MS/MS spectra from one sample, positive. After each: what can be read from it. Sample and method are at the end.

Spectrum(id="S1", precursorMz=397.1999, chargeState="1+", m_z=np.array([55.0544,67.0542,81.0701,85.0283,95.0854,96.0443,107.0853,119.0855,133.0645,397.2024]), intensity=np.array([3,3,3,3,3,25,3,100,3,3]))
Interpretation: Tentative composition C24H29O5+. Another ion of the same compound would help confirm this. Observed at 377 s.
Peaks: 119.0855 C9H11+; 397.2024 precursor

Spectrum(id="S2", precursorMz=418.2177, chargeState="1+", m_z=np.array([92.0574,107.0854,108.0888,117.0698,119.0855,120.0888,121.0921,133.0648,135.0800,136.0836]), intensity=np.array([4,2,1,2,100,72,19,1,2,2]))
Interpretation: By mass alone: 119.0855 C9H11+. Ranked ion formulas (unconfirmed): C18H32N3O8+ (score 0.53, explains 81%). Observed at 376 s.

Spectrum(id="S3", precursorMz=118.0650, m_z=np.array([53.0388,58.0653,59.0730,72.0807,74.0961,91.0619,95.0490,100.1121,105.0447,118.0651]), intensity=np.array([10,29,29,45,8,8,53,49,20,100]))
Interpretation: The ion is C8H8N+. Observed at 377 s.

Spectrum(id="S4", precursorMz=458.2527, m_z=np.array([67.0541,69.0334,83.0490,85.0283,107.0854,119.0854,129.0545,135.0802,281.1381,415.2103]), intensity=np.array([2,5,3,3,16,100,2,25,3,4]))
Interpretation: Ranked ion formulas (unconfirmed): C26H36NO6+ (score 0.88, explains 100%). Under C26H36NO6+: assigned ions: 415.2103 C24H31O6+, 135.0802 C9H11O+, 119.0854 C9H11+, 107.0854 C8H11+, 69.0334 C4H5O+. Observed at 375 s.

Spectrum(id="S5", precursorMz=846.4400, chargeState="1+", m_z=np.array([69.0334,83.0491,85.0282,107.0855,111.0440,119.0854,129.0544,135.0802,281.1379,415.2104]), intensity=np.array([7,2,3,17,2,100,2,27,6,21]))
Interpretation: Tentative composition C48H64NO12+. Another ion of the same compound would help confirm this. Observed at 376 s.
Peaks: 69.0334 C4H5O+; 107.0855 C8H11+; 119.0854 C9H11+; 135.0802 C9H11O+; 281.1379 C15H21O5+; 415.2104 C24H31O6+

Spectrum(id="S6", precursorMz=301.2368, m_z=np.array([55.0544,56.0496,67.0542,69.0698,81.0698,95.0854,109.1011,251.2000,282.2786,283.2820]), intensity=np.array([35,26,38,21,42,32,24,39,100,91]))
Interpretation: Ion C17H33O4+, likely [M+H]+ of C17H32O4; structure open. Observed at 374 s.
Peaks: 55.0544 C4H7+; 67.0542 C5H7+; 69.0698 C5H9+; 81.0698 C6H9+; 95.0854 C7H11+; 109.1011 C8H13+; 251.2000 C16H27O2+
Candidates for C17H32O4 [M+H]+, with the chance of each: 0.30 methyl 16-hydroxy-9-oxohexadecanoate, COC(=O)CCCCCCCC(=O)CCCCCCCO; 0.70 none of these

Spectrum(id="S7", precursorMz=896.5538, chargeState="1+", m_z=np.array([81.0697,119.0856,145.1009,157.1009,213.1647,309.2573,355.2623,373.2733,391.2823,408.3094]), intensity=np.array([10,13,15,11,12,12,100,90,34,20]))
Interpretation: By mass alone: 157.1009 C12H13+, 145.1009 C11H13+, 119.0856 C9H11+, 81.0697 C6H9+. Observed at 370 s.

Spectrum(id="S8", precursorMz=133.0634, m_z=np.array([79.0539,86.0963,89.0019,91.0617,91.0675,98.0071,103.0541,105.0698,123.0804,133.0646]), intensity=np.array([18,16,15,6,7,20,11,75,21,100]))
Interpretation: Precursor loses CH2O to 103.0541. By mass alone: 105.0698 C8H9+, 103.0541 C8H7+, 86.0963 C5H12N+, 79.0539 C6H7+. Observed at 376 s.

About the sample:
Sample origin: Mus musculus
Acquired on: Q Exactive
Extract: 70% methanol
Genotype: wild type
Material: feces
Project: BAAT knockout mouse metabolome
Keywords: Mouse, bile acid, BAAT
Accession: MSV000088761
